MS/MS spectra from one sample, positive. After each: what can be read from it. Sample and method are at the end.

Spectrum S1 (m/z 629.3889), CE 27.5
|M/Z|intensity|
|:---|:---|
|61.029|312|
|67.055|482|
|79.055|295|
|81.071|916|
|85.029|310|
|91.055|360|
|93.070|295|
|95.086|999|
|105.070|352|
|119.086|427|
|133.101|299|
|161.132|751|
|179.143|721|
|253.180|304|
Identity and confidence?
Ion formula probably C33H57O11+.
Fragment ions: 61.029 = C2H5O2+; 67.055 = C5H7+; 79.055 = C6H7+; 81.071 = C6H9+; 85.029 = C4H5O2+; 91.055 = C7H7+; 93.070 = C7H9+; 95.086 = C7H11+; 105.070 = C8H9+; 119.086 = C9H11+; 133.101 = C10H13+; 161.132 = C12H17+; 179.143 = C12H19O+; 253.180 = C15H25O3+

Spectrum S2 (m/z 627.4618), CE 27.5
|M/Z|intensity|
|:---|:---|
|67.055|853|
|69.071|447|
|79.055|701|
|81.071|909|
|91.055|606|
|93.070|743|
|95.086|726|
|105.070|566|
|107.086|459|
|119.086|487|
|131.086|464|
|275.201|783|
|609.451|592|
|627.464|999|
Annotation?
Ion formula probably C39H63O6+.
Fragment ions: 67.055 = C5H7+; 69.071 = C5H9+; 79.055 = C6H7+; 81.071 = C6H9+; 91.055 = C7H7+; 93.070 = C7H9+; 95.086 = C7H11+; 105.070 = C8H9+; 107.086 = C8H11+; 119.086 = C9H11+; 131.086 = C10H11+; 275.201 = C18H27O2+; 609.451 = C39H61O5+ (H2O lost); 627.464 = precursor

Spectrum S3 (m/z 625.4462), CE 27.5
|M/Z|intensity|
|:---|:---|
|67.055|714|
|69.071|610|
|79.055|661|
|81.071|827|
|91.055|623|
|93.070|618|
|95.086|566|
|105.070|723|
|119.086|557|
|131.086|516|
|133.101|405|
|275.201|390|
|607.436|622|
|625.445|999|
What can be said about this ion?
Ion formula probably C39H61O6+.
Fragment ions: 67.055 = C5H7+; 69.071 = C5H9+; 79.055 = C6H7+; 81.071 = C6H9+; 91.055 = C7H7+; 93.070 = C7H9+; 95.086 = C7H11+; 105.070 = C8H9+; 119.086 = C9H11+; 131.086 = C10H11+; 133.101 = C10H13+; 275.201 = C18H27O2+; 607.436 = C39H59O5+ (H2O lost); 625.445 = precursor

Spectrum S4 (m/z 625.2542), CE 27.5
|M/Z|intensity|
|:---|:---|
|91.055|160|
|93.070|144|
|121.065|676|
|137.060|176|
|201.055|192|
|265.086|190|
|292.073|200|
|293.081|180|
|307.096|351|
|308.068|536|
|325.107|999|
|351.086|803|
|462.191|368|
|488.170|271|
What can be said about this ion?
Tentatively Grossamide or its isomer, COc1cc(C2Oc3c(OC)cc(C=CC(=O)NCCc4ccc(O)cc4)cc3C2C(=O)NCCc2ccc(O)cc2)ccc1O (C36H36N2O8, [M+H]+).
Fragment ions: 91.055 = C7H7+; 93.070 = C7H9+; 121.065 = C8H9O+; 137.060 = C8H9O2+; 201.055 = C12H9O3+; 265.086 = C17H13O3+; 293.081 = C18H13O4+; 308.068 = C18H12O5+•; 325.107 = C19H17O5+; 351.086 = C20H15O6+; 462.191 = C27H28NO6+; 488.170 = C28H26NO7+
Structure candidates for C36H36N2O8 [M+H]+, most likely first: Grossamide or its isomer, COc1cc(C2Oc3c(OC)cc(C=CC(=O)NCCc4ccc(O)cc4)cc3C2C(=O)NCCc2ccc(O)cc2)ccc1O (0.53); COc1cc(C=C(C(=O)NCCc2ccc(O)cc2)C(=Cc2ccc(O)c(OC)c2)C(=O)NCCc2ccc(O)cc2)ccc1O (0.03); other (0.44)

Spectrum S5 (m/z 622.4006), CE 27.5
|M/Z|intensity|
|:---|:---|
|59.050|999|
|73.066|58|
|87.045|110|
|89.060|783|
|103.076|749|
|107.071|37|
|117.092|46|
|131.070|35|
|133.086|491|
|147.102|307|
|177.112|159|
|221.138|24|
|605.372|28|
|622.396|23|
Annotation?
Tentatively COCCOCCOCCOCCOCCOCCOCCOCCOCCOCCOCCOCCOCCO (C27H56O14, [M+NH4]+). Class: Organooxygen compounds.
Fragment ions: 59.050 = C3H7O+; 73.066 = C4H9O+; 87.045 = C4H7O2+; 89.060 = C4H9O2+; 103.076 = C5H11O2+; 117.092 = C6H13O2+; 133.086 = C6H13O3+; 147.102 = C7H15O3+; 177.112 = C8H17O4+; 622.396 = precursor
Structure candidates for C27H56O14 [M+NH4]+, most likely first: COCCOCCOCCOCCOCCOCCOCCOCCOCCOCCOCCOCCOCCO (0.65); other (0.35)

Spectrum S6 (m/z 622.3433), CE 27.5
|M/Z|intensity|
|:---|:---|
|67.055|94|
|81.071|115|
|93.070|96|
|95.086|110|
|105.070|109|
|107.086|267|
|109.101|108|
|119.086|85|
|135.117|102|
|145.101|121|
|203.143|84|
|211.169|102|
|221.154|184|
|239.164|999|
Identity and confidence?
Ion formula probably C29H52NO13+.
Fragment ions: 67.055 = C5H7+; 81.071 = C6H9+; 93.070 = C7H9+; 95.086 = C7H11+; 105.070 = C8H9+; 107.086 = C8H11+; 109.101 = C8H13+; 119.086 = C9H11+; 135.117 = C10H15+; 145.101 = C11H13+; 203.143 = C14H19O+; 211.169 = C13H23O2+; 221.154 = C14H21O2+; 239.164 = C14H23O3+

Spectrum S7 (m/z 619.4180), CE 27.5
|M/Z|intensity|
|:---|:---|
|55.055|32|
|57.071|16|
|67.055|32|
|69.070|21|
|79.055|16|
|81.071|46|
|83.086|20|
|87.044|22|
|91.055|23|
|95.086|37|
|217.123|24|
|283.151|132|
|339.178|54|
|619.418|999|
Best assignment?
C34H60NaO8+; most likely C34H60O8 as [M+Na]+. No structure assigned.
Fragment ions: 55.055 = C4H7+; 57.071 = C4H9+; 67.055 = C5H7+; 69.070 = C5H9+; 79.055 = C6H7+; 81.071 = C6H9+; 83.086 = C6H11+; 87.044 = C4H7O2+; 91.055 = C7H7+; 95.086 = C7H11+; 217.123 = C14H17O2+; 283.151 = C13H24NaO5+; 339.178 = C16H28NaO6+; 619.418 = precursor

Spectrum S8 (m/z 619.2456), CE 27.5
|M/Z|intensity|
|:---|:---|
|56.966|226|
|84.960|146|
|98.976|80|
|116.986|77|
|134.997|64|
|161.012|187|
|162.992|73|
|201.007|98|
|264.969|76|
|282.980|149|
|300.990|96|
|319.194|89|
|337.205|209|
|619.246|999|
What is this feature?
No confident match or formula.

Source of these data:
Study organism: Taraxacum mongolicum
Mass spectrometer: Q Exactive
Data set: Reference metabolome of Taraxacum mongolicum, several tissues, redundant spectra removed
